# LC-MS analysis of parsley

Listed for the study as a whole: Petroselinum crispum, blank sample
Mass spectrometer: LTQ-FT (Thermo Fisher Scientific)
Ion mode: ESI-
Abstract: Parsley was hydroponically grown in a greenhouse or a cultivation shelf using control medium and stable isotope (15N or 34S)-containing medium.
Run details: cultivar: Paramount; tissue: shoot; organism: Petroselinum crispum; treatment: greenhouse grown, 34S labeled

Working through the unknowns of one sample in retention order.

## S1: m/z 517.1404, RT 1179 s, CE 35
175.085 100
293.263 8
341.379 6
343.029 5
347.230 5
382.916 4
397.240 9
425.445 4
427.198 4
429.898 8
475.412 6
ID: Ion formula probably C18H29O17-. This scan alone may not settle the call. Some main peaks are unassigned, so the spectrum may be mixed.

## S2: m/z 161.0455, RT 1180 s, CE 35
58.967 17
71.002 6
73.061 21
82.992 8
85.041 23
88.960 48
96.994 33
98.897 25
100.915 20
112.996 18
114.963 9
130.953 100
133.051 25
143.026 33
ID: Ion formula probably C6H9O5-. Some main peaks are unassigned, so the spectrum may be mixed.

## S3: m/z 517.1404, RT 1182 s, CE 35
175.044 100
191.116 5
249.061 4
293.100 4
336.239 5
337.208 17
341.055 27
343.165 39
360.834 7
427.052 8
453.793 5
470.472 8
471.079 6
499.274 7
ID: Ion formula C18H29O17-; adduct and structure open. This scan alone may not settle the call. Some main peaks are unassigned, so the spectrum may be mixed.

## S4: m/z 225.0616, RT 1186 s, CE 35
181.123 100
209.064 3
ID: Ion formula C7H13O8-; adduct and structure open. This scan alone may not settle the call. Some main peaks are unassigned, so the spectrum may be mixed.

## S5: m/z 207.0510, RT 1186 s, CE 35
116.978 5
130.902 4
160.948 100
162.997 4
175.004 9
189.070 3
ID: Ion formula probably C7H11O7-. Some main peaks are unassigned, so the spectrum may be mixed.

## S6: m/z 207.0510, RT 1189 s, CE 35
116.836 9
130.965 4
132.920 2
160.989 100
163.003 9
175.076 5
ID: Ion formula probably C7H11O7-. This ion alone may not settle the call. Some main peaks are unassigned, so the spectrum may be mixed. The spectrum may be mixed.

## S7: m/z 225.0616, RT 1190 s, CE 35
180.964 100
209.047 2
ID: Ion formula C7H13O8-; adduct and structure open. This scan alone may not settle the call. Some main peaks are unassigned, so the spectrum may be mixed.

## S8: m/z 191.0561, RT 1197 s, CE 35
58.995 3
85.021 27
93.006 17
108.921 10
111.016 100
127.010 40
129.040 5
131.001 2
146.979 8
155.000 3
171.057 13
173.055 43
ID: Ion formula probably C7H11O6-. This scan alone may not settle the call. Some main peaks are unassigned, so the spectrum may be mixed. The spectrum may be mixed.

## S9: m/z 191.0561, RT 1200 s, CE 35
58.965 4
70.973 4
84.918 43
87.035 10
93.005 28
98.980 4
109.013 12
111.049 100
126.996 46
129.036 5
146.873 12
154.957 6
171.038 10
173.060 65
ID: Ion formula probably C7H11O6-. This scan alone may not settle the call. Some main peaks are unassigned, so the spectrum may be mixed. The spectrum may be mixed.

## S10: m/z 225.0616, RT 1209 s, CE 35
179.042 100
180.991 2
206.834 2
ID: Ion formula probably C7H13O8-. Some main peaks are unassigned, so the spectrum may be mixed. The spectrum may be mixed.

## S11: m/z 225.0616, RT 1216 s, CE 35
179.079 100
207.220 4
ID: Ion formula probably C7H13O8-. This scan alone may not settle the call. Some main peaks are unassigned, so the spectrum may be mixed.

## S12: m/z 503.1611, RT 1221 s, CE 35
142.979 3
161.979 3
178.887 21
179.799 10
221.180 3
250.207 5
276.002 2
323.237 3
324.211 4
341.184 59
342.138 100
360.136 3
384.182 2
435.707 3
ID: Ion formula probably C18H31O16-. This ion alone may not settle the call.

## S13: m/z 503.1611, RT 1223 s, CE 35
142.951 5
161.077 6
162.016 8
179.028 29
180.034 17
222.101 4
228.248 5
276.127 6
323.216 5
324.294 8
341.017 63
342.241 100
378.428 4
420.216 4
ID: Ion formula probably C18H31O16-. This ion alone may not settle the call. Some main peaks are unassigned, so the spectrum may be mixed.

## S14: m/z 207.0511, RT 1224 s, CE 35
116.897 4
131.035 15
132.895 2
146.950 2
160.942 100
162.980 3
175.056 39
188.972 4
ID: Ion formula probably C7H11O7-. This scan alone may not settle the call. Some main peaks are unassigned, so the spectrum may be mixed.

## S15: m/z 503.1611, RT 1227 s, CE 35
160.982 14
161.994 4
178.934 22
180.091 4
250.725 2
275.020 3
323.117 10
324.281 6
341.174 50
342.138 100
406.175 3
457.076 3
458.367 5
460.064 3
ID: Ion formula probably C18H31O16-. This ion alone may not settle the call.

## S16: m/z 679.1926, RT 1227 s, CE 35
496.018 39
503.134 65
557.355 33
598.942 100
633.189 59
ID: Ion formula probably C24H39O22-.

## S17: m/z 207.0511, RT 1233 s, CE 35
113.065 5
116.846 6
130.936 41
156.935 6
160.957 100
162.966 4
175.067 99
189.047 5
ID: Ion formula probably C7H11O7-. This scan alone may not settle the call. Some main peaks are unassigned, so the spectrum may be mixed.

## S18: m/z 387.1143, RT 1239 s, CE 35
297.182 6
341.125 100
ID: Ion formula probably C13H23O13-. This scan alone may not settle the call. Some main peaks are unassigned, so the spectrum may be mixed.

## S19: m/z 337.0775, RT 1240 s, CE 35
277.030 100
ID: Ion formula C12H17O11-; adduct and structure open. This scan alone may not settle the call. Some main peaks are unassigned, so the spectrum may be mixed.

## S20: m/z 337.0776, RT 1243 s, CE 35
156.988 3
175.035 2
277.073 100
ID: Ion formula probably C12H17O11-. This scan alone may not settle the call. Some main peaks are unassigned, so the spectrum may be mixed.

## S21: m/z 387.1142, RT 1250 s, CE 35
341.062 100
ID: Ion formula probably C13H23O13-. This scan alone may not settle the call. Some main peaks are unassigned, so the spectrum may be mixed.

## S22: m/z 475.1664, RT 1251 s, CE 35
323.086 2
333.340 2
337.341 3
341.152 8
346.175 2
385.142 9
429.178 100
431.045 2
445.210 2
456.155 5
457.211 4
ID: Tentative formulas, best first: C28H25F2N2OS- (62% of fragment height).

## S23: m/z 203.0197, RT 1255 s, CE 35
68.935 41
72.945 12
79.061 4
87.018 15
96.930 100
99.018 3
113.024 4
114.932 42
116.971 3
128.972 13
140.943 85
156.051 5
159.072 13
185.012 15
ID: Likely inorganic or metal-containing ion. The spectrum may be mixed.

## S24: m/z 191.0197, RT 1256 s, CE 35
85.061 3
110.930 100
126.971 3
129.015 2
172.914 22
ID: Ion formula probably C6H7O7-. Some main peaks are unassigned, so the spectrum may be mixed. The spectrum may be mixed.

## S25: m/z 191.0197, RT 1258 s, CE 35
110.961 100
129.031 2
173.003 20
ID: Ion formula probably C6H7O7-. Some main peaks are unassigned, so the spectrum may be mixed. The spectrum may be mixed.

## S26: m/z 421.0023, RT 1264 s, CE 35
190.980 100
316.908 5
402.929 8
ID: Likely inorganic or metal-containing ion.

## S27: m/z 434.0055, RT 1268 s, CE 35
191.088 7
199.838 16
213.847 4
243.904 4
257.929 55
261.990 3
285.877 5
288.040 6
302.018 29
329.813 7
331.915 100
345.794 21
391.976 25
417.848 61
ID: Likely inorganic or metal-containing ion.

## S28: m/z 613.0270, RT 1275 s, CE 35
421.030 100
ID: Tentative formulas, best first: C18H17N2O22- (80% of fragment height).

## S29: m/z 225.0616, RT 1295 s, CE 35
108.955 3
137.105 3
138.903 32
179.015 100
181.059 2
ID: Ion formula probably C7H13O8-. This scan alone may not settle the call. Some main peaks are unassigned, so the spectrum may be mixed.
